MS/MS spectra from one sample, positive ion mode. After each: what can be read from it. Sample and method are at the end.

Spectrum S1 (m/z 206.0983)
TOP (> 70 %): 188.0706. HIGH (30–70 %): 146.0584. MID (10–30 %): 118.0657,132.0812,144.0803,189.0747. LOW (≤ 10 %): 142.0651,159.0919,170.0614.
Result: Low-mass fragments fit 144.0803 C10H10N+, 132.0812 C9H10N+. No confident formula. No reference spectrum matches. Observed at 1.6 min.

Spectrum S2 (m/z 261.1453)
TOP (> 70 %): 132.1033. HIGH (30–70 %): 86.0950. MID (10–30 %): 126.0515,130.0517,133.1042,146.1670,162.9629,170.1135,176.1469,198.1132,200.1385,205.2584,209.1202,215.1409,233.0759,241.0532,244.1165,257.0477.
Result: Losses from the precursor: CH2O2 to 215.1409, C5H7NO3 to 132.1033. No confident formula. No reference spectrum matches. Observed at 1.7 min.

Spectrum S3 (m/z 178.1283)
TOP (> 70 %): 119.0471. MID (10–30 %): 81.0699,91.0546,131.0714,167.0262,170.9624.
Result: No confident formula. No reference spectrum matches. Observed at 1.8 min.

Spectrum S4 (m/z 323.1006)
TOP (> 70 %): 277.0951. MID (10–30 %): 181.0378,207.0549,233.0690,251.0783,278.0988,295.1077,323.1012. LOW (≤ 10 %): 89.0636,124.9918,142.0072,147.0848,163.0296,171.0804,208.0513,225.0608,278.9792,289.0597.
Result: [M+H]+ of C11H19N2O7P; best candidate, uncertain: CC(C)(C)c1onc(OCP(=O)(O)O)c1CC(N)C(=O)O. This scan alone may not settle the call. Observed at 1.9 min.
Peak assignments: 181.0378 = C4H10N2O4P+; 233.0690 = C8H14N2O4P+ (C3H6O3 lost); 251.0783 = C8H16N2O5P+ (C3H4O2 lost); 277.0951 = C10H18N2O5P+ (CH2O2 lost); 323.1012 = C11H20N2O7P+ precursor
Structure candidates for C11H19N2O7P [M+H]+, most likely first: CC(C)(C)c1onc(OCP(=O)(O)O)c1CC(N)C(=O)O: 0.61; something else: 0.39

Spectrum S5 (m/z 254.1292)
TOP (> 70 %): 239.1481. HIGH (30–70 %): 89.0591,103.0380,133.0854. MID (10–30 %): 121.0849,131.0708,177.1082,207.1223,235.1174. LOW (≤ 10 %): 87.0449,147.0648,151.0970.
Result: No confident formula. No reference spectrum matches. Observed at 1.9 min.

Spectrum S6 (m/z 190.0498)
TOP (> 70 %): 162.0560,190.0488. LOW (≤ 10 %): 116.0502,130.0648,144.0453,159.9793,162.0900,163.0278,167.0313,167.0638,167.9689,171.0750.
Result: [M+H]+ of C10H7NO3; best candidate, uncertain: Kynurenic acid, O=C(O)c1cc(=O)c2ccccc2[nH]1. Observed at 1.9 min.

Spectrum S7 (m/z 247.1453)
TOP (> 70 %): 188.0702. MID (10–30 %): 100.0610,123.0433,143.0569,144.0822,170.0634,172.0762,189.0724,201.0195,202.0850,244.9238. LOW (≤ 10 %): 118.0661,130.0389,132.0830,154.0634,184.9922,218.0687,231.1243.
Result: Tentative composition C14H19N2O2+. This scan alone may not settle the call. Observed at 2.0 min.
Peak assignments: 118.0661 = C8H8N+; 123.0433 = C7H7O2+; 172.0762 = C11H10NO+ (C3H9NO lost); 188.0702 = C11H10NO2+ (C3H9N lost)

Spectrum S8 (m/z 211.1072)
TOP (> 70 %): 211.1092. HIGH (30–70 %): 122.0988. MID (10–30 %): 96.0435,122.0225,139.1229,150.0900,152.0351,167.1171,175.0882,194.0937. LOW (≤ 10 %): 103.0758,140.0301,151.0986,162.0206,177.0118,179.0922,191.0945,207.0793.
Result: Losses from the precursor: CO2 to 167.1171. Low-mass fragments fit 139.1229 C8H15N2+, 103.0758 C5H11O2+. No confident formula. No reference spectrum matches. Observed at 2.0 min.

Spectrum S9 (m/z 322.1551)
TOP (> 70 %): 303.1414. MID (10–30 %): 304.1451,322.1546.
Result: Tentative composition C19H20N3O2+. This scan alone may not settle the call. Observed at 2.0 min.

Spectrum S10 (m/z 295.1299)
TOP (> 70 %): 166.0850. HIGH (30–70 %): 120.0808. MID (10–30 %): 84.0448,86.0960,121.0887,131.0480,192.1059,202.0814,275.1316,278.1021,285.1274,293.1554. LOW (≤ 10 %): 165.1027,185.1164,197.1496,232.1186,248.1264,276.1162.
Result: Tentative composition C14H19N2O5+. Observed at 2.1 min.

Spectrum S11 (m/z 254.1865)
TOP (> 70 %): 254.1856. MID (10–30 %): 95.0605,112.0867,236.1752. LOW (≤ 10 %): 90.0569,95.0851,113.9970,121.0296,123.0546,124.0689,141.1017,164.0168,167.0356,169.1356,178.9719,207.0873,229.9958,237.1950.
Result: Likely formula C13H23N3O2 ([M+H]+, ion C13H24N3O2+). Observed at 2.1 min.
Peak assignments: 95.0605 = C5H7N2+; 95.0851 = C7H11+; 112.0867 = C5H10N3+; 123.0546 = C6H7N2O+; 141.1017 = C7H13N2O+; 236.1752 = C13H22N3O+ (H2O lost); 254.1856 = C13H24N3O2+ precursor
Structure candidates for C13H23N3O2 [M+H]+, most likely first: CCCCC(O)CCC(=O)NCCc1cnc[nH]1 (in silico): 0.05; O=C(CCCCCCCO)NCCc1cnc[nH]1 (in silico): 0.04; CCCCCC(O)CC(=O)NCCc1cnc[nH]1 (in silico): 0.04; something else: 0.87

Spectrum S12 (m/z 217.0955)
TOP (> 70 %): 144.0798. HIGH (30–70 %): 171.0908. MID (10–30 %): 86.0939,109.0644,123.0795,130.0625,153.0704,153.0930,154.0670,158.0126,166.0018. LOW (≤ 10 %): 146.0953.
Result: Tentative composition C10H14N2NaO2+. This scan alone may not settle the call. Observed at 2.1 min.
Peak assignments: 109.0644 = C7H9O+; 123.0795 = C8H11O+ (C2H3N2NaO lost); 130.0625 = C7H9NNa+ (C3H5NO2 lost); 144.0798 = C10H10N+ (H4NNaO2 lost)

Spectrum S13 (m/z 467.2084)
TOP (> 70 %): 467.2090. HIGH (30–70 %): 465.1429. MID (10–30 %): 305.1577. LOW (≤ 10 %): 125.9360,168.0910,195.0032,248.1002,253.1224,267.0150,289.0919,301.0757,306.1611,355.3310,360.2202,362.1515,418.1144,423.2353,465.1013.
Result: Tentative composition C18H36NaO12+. This scan alone may not settle the call. Observed at 2.1 min.

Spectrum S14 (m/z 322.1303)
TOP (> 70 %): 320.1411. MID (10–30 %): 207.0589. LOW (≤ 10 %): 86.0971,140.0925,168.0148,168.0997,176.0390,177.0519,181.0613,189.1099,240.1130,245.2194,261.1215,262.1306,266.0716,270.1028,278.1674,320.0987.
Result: Tentative composition C17H16N5O2+. This scan alone may not settle the call. Observed at 2.2 min.

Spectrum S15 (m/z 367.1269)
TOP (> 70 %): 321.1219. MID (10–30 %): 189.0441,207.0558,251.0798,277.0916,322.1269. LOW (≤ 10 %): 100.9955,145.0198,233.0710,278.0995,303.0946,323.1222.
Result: Tentative composition C20H19N2O5+. This scan alone may not settle the call. Observed at 2.2 min.
Peak assignments: 207.0558 = C13H7N2O+; 233.0710 = C15H9N2O+; 251.0798 = C12H13NO5+•; 321.1219 = C19H17N2O3+ (CH2O2 lost)

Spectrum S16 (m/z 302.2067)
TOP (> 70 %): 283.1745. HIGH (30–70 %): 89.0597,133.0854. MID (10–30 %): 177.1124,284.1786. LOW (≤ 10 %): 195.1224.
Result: Probably not a sample metabolite as such: magnesium adduct ion, MgC16H31O2Na+. Observed at 2.2 min.

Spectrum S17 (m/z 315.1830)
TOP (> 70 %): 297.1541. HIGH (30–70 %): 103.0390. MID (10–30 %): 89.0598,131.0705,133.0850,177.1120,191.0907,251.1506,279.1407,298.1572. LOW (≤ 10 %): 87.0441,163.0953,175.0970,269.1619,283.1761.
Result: Probably not a sample metabolite as such: magnesium adduct ion, MgC15H31O3S+. Observed at 2.2 min.

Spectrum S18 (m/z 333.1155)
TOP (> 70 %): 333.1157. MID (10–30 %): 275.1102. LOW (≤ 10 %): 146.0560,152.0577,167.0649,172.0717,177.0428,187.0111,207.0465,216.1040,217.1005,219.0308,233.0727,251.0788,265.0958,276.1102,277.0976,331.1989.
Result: Tentative composition C12H22NaO9+. This scan alone may not settle the call. Observed at 2.2 min.

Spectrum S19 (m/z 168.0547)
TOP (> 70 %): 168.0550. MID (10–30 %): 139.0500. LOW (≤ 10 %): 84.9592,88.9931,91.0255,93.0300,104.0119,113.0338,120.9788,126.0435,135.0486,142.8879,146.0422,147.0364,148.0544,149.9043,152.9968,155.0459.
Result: Losses from the precursor: C2H2O to 126.0435. Low-mass fragments fit 139.0500 C6H7N2O2+. No confident formula. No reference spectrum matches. Observed at 2.2 min.

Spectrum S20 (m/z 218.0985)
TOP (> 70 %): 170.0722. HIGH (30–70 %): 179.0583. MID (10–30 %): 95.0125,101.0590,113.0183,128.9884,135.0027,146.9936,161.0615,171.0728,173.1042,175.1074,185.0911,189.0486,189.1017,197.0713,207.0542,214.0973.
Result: No confident formula. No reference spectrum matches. Observed at 2.3 min.

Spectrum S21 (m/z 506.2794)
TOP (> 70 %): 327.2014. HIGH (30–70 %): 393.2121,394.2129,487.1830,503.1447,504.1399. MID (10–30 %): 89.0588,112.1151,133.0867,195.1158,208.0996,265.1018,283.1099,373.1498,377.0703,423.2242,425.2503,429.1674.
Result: Tentative composition C20H44NO13+. This scan alone may not settle the call. Observed at 2.3 min.

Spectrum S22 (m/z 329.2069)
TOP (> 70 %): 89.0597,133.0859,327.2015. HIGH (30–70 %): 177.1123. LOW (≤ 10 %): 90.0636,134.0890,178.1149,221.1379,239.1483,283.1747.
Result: Low-mass fragments fit 133.0859 C6H13O3+, 89.0597 C4H9O2+. Commonly read as 133.0859 (polyethylene glycol unit), 89.0597 (polyethylene glycol unit), though other structures fit. No confident formula. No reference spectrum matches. Observed at 2.4 min.

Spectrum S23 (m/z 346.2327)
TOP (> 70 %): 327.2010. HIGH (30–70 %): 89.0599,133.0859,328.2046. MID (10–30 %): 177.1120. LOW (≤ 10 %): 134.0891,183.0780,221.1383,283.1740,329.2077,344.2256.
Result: Low-mass fragments fit 133.0859 C6H13O3+, 89.0599 C4H9O2+. Commonly read as 133.0859 (polyethylene glycol unit), 89.0599 (polyethylene glycol unit), though other structures fit. No confident formula. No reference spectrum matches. Observed at 2.4 min.

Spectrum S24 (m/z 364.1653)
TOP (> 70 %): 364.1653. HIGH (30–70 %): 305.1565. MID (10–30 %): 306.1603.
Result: Tentative composition C21H22N3O3+. This scan alone may not settle the call. Observed at 2.4 min.

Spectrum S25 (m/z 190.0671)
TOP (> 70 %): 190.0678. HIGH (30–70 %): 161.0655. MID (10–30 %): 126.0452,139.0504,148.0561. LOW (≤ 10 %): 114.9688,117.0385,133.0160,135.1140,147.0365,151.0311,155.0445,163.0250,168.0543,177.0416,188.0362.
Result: Losses from the precursor: C2H2O to 148.0561. No confident formula. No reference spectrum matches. Observed at 2.4 min.

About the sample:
Source: Homo sapiens
MS platform: maXis impact HD
Sample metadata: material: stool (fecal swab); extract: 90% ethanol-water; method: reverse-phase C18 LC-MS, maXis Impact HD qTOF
Dataset: American Gut Phase 1 - Metabolomics
Keywords: human, stool, fecal, metabolome
